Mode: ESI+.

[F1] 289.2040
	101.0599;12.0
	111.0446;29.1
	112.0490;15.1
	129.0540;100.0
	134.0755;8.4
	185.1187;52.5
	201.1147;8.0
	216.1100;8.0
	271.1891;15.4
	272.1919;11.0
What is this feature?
Best ion formula, uncertain: C15H29O5+. Eluted at 5.0 min.
Peak formulas, by exact mass: m/z 101.0599 C5H9O2+; m/z 111.0446 C6H7O2+; m/z 129.0540 C6H9O3+; m/z 271.1891 C15H27O4+
Structure candidates for C15H28O5 [M+H]+, most likely first: 0.38 1-O-butyl 6-O-(3-hydroxy-2,2-dimethylpropyl) hexanedioate, CCCCOC(=O)CCCCC(=O)OCC(C)(C)CO; 0.62 none of these

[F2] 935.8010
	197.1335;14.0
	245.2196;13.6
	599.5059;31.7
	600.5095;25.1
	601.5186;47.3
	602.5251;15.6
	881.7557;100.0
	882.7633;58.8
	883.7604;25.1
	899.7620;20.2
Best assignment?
Best ion formula, uncertain: C61H107O6+. Eluted at 7.9 min.
Peak formulas, by exact mass: m/z 197.1335 C15H17+; m/z 599.5059 C39H67O4+; m/z 601.5186 C39H69O4+; m/z 881.7557 C57H101O6+

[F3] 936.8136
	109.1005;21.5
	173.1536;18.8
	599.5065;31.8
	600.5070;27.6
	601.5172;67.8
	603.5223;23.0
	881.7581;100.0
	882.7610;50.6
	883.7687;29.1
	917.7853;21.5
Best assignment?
Best ion formula, uncertain: C61H107O6+. Eluted at 8.6 min.

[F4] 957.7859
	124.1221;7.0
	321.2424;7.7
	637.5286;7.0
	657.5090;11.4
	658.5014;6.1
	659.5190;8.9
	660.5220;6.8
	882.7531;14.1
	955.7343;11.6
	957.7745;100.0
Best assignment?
Best ion formula, uncertain: C61H106NaO6+. Another ion of the same compound would help confirm this. Eluted at 8.6 min.

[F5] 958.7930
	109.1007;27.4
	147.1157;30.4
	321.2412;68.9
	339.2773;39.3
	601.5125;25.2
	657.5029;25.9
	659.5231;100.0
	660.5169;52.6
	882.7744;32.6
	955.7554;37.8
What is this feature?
Best ion formula, uncertain: C62H104NO6+. This scan alone may not settle the call. Eluted at 8.7 min.
Peak formulas, by exact mass: m/z 109.1007 C8H13+; m/z 147.1157 C11H15+; m/z 321.2412 C20H33O3+; m/z 601.5125 C39H69O4+; m/z 657.5029 C41H69O6+; m/z 659.5231 C41H71O6+; m/z 660.5169 C40H70NO6+

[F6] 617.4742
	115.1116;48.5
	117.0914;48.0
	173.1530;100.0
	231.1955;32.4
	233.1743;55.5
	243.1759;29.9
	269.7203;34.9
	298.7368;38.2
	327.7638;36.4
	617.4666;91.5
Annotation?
Best ion formula, uncertain: C34H66NO8+. What was isolated is the M+1 isotope of that ion. Eluted at 8.9 min.

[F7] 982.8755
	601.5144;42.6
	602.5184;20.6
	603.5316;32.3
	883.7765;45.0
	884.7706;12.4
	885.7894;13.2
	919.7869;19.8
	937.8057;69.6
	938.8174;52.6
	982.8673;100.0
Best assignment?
Best ion formula, uncertain: C63H116NO6+. Eluted at 9.9 min.
Peak formulas, by exact mass: m/z 601.5144 C39H69O4+; m/z 603.5316 C39H71O4+; m/z 885.7894 C57H105O6+; m/z 938.8174 C60H108NO6+; m/z 982.8673 C63H116NO6+ (precursor)

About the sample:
Species: Homo sapiens
Instrument: maXis
Material: skin swab
Study: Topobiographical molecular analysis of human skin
